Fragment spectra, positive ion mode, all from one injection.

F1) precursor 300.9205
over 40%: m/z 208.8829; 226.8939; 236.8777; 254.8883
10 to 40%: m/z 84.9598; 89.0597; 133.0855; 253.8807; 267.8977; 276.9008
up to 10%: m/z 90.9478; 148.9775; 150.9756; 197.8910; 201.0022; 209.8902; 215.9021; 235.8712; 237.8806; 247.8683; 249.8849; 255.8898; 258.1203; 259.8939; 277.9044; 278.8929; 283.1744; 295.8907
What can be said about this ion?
Likely inorganic or metal-containing ion. tR 16 s.

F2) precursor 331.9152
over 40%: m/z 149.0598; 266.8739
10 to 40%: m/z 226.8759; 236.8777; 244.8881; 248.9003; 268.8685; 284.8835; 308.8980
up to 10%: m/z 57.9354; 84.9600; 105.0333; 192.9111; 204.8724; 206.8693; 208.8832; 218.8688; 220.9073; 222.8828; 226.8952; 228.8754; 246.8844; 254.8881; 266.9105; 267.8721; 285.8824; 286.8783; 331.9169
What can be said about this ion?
Likely inorganic or metal-containing ion. tR 15 s.

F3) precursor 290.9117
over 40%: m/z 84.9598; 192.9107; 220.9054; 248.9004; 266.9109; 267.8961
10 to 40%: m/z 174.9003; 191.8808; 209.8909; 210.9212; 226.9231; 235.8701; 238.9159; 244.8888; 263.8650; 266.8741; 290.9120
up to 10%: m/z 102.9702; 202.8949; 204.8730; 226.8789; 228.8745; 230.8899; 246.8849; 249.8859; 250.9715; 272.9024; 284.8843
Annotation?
Likely inorganic or metal-containing ion. tR 16 s.

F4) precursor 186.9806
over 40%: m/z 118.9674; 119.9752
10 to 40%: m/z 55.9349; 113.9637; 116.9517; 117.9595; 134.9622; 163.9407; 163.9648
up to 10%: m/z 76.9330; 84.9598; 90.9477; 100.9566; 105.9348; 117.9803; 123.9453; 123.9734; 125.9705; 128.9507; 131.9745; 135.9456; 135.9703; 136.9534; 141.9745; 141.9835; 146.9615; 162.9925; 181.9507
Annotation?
Likely inorganic or metal-containing ion. tR 16 s.

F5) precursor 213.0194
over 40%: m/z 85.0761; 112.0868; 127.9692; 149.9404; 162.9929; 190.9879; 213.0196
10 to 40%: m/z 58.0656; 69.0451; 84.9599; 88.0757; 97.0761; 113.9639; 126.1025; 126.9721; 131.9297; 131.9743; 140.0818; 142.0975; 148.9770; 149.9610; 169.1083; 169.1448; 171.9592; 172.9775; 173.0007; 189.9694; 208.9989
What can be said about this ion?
No confident formula. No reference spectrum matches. tR 17 s.

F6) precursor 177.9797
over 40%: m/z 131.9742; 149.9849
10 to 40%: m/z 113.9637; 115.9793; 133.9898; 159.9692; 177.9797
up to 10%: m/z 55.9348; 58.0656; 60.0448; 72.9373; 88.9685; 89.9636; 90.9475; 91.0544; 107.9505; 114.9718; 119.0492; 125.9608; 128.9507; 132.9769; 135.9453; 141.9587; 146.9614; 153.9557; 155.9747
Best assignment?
Likely inorganic or metal-containing ion. tR 15 s.

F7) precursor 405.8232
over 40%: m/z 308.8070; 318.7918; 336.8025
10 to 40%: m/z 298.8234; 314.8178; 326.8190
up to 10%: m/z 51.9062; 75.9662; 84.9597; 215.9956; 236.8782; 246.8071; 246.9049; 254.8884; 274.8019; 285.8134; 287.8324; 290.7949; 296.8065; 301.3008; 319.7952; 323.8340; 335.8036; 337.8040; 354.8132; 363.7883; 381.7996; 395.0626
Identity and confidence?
Likely inorganic or metal-containing ion. tR 15 s.

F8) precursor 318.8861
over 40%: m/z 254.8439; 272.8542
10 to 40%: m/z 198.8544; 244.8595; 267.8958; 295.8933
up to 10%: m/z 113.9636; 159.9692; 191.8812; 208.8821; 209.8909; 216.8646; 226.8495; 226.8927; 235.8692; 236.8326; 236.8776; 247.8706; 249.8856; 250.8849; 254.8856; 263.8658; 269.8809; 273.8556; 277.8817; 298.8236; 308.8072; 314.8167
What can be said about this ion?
Likely inorganic or metal-containing ion. tR 17 s.

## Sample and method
Instrument: Q Exactive
Study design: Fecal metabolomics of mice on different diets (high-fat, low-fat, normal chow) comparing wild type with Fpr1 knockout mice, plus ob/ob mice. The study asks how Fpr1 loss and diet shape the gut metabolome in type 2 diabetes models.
Run type: blank
Project: SEED - Fpr1
MassIVE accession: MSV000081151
